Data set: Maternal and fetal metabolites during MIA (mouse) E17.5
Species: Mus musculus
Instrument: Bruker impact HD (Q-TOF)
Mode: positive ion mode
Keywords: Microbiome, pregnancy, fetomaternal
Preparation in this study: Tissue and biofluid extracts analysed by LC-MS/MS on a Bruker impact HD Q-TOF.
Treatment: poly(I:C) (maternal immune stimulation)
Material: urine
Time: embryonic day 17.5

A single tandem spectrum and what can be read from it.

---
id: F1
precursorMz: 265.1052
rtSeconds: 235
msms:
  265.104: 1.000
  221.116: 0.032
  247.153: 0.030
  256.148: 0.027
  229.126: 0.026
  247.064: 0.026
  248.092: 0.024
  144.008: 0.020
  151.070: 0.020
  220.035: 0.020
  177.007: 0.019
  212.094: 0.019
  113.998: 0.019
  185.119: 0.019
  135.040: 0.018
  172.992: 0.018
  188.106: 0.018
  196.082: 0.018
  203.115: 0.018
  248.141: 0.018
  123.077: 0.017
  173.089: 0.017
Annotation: Losses from the precursor: CO2 to 221.116. The ion is C12H18NaO5+. This ion alone may not settle the call.
